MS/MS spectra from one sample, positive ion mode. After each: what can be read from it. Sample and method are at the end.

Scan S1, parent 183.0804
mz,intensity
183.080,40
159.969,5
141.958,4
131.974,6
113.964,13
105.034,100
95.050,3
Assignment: No confident formula. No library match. Elutes at 366 s.

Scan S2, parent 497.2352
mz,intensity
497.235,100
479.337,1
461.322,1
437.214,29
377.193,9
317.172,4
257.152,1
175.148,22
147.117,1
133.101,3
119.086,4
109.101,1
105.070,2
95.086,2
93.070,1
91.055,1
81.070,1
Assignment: Fragments with one fitting formula: 133.101 C10H13+, 119.086 C9H11+, 105.070 C8H9+, 95.086 C7H11+. No confident formula. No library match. Elutes at 369 s.

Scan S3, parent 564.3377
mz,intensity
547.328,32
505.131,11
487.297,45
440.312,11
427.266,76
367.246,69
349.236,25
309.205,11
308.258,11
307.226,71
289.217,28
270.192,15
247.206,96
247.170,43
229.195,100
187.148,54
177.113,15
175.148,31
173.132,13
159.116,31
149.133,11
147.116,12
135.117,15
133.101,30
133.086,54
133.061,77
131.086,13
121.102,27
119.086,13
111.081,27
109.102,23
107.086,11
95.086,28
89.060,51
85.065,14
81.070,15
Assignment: Fragments with one fitting formula: 173.132 C13H17+, 159.116 C12H15+, 149.133 C11H17+, 147.116 C11H15+, 135.117 C10H15+, 133.101 C10H13+, 133.086 C6H13O3+, 131.086 C10H11+, 121.102 C9H13+, 119.086 C9H11+, 111.081 C7H11O+, 109.102 C8H13+, 107.086 C8H11+, 95.086 C7H11+, 89.060 C4H9O2+, 85.065 C5H9O+, 81.070 C6H9+. Commonly read as 133.086 (polyethylene glycol unit), 89.060 (polyethylene glycol unit), though other structures fit. No confident formula. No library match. Elutes at 365 s.

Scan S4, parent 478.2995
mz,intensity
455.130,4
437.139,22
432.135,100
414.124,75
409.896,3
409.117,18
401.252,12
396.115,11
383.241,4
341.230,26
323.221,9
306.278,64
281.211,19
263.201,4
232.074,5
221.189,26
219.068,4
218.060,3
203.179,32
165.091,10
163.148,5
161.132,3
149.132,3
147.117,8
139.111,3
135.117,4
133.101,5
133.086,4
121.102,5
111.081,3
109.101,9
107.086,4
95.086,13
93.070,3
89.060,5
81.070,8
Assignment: Fragments with one fitting formula: 147.117 C11H15+, 109.101 C8H13+, 95.086 C7H11+, 81.070 C6H9+. No confident formula. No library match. Elutes at 360 s.

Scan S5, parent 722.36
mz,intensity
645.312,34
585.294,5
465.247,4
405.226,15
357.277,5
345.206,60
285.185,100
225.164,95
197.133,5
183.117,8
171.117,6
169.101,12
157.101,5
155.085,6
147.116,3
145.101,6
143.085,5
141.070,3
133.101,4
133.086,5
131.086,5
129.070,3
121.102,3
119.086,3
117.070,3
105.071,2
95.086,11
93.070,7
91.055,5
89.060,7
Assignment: Fragments with one fitting formula: 171.117 C13H15+, 169.101 C13H13+, 157.101 C12H13+, 155.085 C12H11+, 145.101 C11H13+, 143.085 C11H11+, 133.086 C6H13O3+, 95.086 C7H11+, 93.070 C7H9+, 89.060 C4H9O2+. No confident formula. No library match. Elutes at 366 s.

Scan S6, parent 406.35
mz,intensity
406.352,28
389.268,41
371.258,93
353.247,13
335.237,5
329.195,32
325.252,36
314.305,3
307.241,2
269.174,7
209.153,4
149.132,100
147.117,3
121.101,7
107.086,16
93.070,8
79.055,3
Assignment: Fragments with one fitting formula: 149.132 C11H17+, 121.101 C9H13+, 107.086 C8H11+, 93.070 C7H9+. No confident formula. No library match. Elutes at 360 s.

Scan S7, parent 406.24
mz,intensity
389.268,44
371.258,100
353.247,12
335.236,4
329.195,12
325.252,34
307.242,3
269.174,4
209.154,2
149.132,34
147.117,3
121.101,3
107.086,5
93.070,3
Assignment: Fragments with one fitting formula: 149.132 C11H17+, 107.086 C8H11+. No confident formula. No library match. Elutes at 362 s.

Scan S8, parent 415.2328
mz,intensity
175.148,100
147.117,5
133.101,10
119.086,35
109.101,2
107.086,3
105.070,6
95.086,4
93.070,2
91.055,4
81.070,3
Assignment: Fragments with one fitting formula: 147.117 C11H15+, 133.101 C10H13+, 119.086 C9H11+, 105.070 C8H9+. No confident formula. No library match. Elutes at 369 s.

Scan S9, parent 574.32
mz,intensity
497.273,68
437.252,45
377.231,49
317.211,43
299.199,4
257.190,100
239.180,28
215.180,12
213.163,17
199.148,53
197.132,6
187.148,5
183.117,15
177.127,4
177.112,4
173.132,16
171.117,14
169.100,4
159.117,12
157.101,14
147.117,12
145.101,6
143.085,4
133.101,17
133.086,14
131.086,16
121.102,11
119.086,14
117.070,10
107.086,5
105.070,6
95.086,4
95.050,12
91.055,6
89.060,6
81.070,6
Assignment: Fragments with one fitting formula: 173.132 C13H17+, 171.117 C13H15+, 159.117 C12H15+, 157.101 C12H13+, 147.117 C11H15+, 145.101 C11H13+, 133.101 C10H13+, 131.086 C10H11+, 121.102 C9H13+, 119.086 C9H11+, 117.070 C9H9+, 105.070 C8H9+, 95.050 C6H7O+, 91.055 C7H7+, 89.060 C4H9O2+, 81.070 C6H9+. No confident formula. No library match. Elutes at 364 s.

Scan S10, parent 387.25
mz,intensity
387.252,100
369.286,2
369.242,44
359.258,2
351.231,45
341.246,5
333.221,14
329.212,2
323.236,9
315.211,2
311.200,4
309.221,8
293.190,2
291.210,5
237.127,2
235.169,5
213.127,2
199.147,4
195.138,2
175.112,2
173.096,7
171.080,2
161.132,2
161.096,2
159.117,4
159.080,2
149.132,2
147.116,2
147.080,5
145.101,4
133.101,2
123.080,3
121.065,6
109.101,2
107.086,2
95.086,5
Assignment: Fragments with one fitting formula: 159.117 C12H15+, 145.101 C11H13+, 123.080 C8H11O+, 121.065 C8H9O+, 95.086 C7H11+. No confident formula. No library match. Elutes at 363 s.

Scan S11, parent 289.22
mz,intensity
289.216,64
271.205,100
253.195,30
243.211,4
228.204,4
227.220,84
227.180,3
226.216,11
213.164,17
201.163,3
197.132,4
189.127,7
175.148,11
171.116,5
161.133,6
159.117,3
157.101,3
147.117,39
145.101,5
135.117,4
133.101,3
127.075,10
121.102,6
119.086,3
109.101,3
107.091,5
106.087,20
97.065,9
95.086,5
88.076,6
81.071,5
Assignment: Fragments with one fitting formula: 106.087 C4H12NO2+, 88.076 C4H10NO+. No confident formula. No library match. Elutes at 361 s.

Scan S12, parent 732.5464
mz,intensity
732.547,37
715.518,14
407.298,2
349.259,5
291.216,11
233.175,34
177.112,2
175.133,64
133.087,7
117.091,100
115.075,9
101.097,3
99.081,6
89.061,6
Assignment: Fragments with one fitting formula: 133.087 C6H13O3+, 117.091 C6H13O2+, 115.075 C6H11O2+. No confident formula. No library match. Elutes at 371 s.

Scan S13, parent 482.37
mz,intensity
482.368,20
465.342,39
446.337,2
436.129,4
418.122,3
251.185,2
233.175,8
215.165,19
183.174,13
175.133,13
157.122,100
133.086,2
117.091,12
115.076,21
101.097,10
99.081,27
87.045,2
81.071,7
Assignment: Fragments with one fitting formula: 157.122 C9H17O2+, 117.091 C6H13O2+, 115.076 C6H11O2+, 101.097 C6H13O+, 99.081 C6H11O+, 81.071 C6H9+. No confident formula. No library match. Elutes at 363 s.

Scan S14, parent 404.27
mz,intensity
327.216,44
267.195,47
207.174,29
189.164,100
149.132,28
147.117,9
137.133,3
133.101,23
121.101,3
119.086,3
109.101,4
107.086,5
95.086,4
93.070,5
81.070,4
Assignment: Fragments with one fitting formula: 149.132 C11H17+, 147.117 C11H15+, 133.101 C10H13+, 107.086 C8H11+, 93.070 C7H9+. No confident formula. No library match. Elutes at 367 s.

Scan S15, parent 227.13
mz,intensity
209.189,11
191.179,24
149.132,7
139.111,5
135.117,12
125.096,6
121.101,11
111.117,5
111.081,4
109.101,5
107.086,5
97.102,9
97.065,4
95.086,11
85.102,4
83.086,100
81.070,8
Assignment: Fragments with one fitting formula: 149.132 C11H17+, 135.117 C10H15+, 121.101 C9H13+, 111.117 C8H15+, 109.101 C8H13+, 107.086 C8H11+, 97.102 C7H13+, 95.086 C7H11+, 83.086 C6H11+, 81.070 C6H9+. No confident formula. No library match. Elutes at 365 s.

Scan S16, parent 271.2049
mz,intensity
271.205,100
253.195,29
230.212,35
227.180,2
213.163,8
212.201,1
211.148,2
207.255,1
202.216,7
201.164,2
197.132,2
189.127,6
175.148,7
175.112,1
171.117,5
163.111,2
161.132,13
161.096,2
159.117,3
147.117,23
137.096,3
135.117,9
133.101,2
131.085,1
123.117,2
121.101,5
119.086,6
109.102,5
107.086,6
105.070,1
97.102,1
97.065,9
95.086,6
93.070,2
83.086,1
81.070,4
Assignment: Fragments with one fitting formula: 171.117 C13H15+, 161.132 C12H17+, 159.117 C12H15+, 147.117 C11H15+, 137.096 C9H13O+, 135.117 C10H15+, 133.101 C10H13+, 123.117 C9H15+, 121.101 C9H13+, 119.086 C9H11+, 109.102 C8H13+, 107.086 C8H11+, 97.065 C6H9O+, 95.086 C7H11+, 81.070 C6H9+. No confident formula. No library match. Elutes at 362 s.

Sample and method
Sample origin: Homo sapiens
Acquired on: Q Exactive
Study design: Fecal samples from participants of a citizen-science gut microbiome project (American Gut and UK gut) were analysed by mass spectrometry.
Method: Q Exactive
Material: feces
Project: AMG SeedGrant
Tags: fecal, American gut, uk gut
Accession: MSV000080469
